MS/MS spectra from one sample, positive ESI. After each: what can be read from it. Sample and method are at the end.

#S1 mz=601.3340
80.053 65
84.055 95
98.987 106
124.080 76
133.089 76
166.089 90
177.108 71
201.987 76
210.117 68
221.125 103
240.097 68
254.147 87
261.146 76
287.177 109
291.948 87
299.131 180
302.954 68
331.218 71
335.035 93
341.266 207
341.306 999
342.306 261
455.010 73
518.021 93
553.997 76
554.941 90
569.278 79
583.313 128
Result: Tentatively the lipid LPI 18:0 (C27H53O12P, [M+H]+). It comes off at 264 s.
Assigned peaks: 341.306: C21H41O3+; 335.035: C8H16O12P+; 287.177: C15H28O3P+

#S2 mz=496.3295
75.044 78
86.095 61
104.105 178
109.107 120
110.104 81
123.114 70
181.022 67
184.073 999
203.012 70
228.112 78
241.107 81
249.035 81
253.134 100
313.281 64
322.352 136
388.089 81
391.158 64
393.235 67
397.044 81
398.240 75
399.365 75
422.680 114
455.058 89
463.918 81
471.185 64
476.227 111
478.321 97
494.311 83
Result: By mass alone: 75.044 C3H7O2+. It comes off at 321 s.

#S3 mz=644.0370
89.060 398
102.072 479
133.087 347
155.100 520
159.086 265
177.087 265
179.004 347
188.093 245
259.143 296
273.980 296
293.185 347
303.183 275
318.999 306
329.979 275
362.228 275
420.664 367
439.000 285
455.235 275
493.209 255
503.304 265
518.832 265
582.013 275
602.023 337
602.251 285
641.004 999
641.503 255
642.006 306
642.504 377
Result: Neutral losses: C2H2O to 602.023. By mass alone: 89.060 C4H9O2+. Often a marker: 89.060 (polyethylene glycol unit); isomers are possible. It comes off at 262 s.

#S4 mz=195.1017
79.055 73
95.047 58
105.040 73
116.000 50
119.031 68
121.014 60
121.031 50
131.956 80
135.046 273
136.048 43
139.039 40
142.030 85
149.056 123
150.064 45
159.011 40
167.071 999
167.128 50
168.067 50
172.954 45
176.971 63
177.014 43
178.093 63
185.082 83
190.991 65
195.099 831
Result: Neutral losses: C2H4 to 167.071. By mass alone: 79.055 C6H7+. It comes off at 302 s.

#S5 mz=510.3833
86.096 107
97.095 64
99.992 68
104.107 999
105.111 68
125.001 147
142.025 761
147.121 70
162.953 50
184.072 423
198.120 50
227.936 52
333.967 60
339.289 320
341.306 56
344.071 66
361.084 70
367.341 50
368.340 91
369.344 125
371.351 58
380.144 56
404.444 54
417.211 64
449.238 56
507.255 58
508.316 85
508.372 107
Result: By mass alone: 104.107 C5H14NO+, 86.096 C5H12N+. Often a marker: 104.107 (choline); isomers are possible. It comes off at 321 s.

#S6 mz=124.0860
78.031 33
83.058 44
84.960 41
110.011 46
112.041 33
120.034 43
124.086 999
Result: Best ion formula, uncertain: C6H10N3+. This scan alone may not settle the call. It comes off at 265 s.

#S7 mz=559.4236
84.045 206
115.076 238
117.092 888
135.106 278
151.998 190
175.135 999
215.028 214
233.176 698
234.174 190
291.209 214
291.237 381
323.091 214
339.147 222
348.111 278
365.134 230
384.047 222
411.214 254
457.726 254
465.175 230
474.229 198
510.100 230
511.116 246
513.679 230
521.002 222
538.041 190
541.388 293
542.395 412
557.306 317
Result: Neutral losses: NH3 to 542.395. By mass alone: 115.076 C6H11O2+, 84.045 C4H6NO+. Often a marker: 84.045 (glutamate or glutamine fragment); isomers are possible. Tentative formulas, best first: C32H55N4O4+, score 0.24. It comes off at 275 s.

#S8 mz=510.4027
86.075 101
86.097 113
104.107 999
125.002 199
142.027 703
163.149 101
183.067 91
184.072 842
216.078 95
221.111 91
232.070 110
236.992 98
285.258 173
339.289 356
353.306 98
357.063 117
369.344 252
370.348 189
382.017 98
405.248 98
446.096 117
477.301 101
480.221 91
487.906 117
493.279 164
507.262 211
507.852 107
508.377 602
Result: By mass alone: 163.149 C12H19+, 104.107 C5H14NO+, 86.097 C5H12N+. Often a marker: 104.107 (choline); isomers are possible. It comes off at 317 s.

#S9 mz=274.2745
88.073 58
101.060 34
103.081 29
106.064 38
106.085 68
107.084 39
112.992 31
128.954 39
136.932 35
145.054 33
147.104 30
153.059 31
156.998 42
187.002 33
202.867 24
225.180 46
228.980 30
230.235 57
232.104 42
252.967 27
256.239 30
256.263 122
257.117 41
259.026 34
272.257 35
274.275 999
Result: Composition C16H36NO2+; not identified further. It comes off at 275 s.

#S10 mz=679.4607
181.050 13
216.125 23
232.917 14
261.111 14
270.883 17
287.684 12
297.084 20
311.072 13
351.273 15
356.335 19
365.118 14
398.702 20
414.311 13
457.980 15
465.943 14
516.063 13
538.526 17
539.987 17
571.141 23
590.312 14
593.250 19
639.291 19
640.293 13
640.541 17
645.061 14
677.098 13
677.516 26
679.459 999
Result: Best ion formula, uncertain: C33H68NaO12+. This ion alone may not settle the call. It comes off at 309 s.

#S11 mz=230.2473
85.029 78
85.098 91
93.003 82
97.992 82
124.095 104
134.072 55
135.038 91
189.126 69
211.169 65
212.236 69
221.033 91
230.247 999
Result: Composition C14H32NO+; not identified further. This scan alone may not settle the call. It comes off at 279 s.

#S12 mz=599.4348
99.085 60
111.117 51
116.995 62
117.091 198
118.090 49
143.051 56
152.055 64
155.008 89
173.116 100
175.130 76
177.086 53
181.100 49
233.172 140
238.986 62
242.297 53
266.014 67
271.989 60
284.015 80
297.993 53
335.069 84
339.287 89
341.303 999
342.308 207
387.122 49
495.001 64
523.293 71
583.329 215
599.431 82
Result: Composition C30H63O11+; not identified further. This scan alone may not settle the call. Some main peaks are unassigned, so the spectrum may be mixed. It comes off at 294 s.

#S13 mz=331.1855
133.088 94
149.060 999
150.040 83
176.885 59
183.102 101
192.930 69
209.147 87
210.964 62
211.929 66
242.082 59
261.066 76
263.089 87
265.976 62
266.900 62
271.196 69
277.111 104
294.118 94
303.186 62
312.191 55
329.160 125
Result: Best ion formula, uncertain: C18H28NaO4+. This scan alone may not settle the call. It comes off at 250 s.
Ranked candidates for C18H28O4 [M+Na]+: 2-(2-heptoxyethoxy)ethyl benzoate, CCCCCCCOCCOCCOC(=O)c1ccccc1: 0.31; something else: 0.69
Assigned peaks: 183.102: C10H15O3+; 149.060: C9H9O2+

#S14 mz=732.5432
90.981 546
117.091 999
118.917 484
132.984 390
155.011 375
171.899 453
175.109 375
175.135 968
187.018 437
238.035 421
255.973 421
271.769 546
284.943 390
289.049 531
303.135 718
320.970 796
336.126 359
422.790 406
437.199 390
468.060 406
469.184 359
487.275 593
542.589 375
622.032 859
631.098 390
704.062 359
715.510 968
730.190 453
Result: Best ion formula, uncertain: C36H78NO13+. This scan alone may not settle the call. Some main peaks are unassigned, so the spectrum may be mixed. It comes off at 326 s.

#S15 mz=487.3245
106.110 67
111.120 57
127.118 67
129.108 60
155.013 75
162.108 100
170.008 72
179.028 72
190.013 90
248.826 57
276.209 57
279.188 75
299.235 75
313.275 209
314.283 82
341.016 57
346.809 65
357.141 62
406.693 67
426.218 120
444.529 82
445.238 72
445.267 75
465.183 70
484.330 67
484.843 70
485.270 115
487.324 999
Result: Unknown. It comes off at 311 s.

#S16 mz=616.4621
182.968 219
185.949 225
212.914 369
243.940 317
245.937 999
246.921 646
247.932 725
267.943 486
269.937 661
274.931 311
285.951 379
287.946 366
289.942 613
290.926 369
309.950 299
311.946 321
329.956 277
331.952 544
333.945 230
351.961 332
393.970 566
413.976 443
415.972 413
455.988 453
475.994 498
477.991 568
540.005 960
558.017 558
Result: Best ion formula, uncertain: C30H66NO11+. This scan alone may not settle the call. Some main peaks are unassigned, so the spectrum may be mixed. It comes off at 293 s.

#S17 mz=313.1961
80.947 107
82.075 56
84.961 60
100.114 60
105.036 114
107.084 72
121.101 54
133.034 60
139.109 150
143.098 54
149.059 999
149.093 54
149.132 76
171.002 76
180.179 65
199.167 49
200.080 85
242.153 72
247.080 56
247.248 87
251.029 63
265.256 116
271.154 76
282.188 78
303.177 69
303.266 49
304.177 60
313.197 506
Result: By mass alone: 149.132 C11H17+, 121.101 C9H13+. It comes off at 241 s.

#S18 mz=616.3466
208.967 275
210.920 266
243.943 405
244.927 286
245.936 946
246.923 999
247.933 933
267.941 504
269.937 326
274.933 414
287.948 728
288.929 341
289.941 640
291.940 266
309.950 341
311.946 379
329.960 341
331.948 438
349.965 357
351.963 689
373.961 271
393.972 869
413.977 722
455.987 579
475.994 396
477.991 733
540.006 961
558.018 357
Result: Best ion formula, uncertain: C27H55NO12P+. This scan alone may not settle the call. Some main peaks are unassigned, so the spectrum may be mixed. It comes off at 329 s.

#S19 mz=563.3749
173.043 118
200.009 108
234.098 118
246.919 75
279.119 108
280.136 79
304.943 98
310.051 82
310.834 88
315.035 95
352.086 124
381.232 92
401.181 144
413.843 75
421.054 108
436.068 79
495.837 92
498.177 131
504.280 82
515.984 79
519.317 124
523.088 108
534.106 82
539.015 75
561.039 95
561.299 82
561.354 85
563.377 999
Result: Composition C27H56NaO10+; not identified further. This ion alone may not settle the call. It comes off at 272 s.

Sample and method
Instrument: impact
Method: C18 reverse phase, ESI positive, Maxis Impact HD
Run type: blank
Title: Malawi Legume Study
Accession: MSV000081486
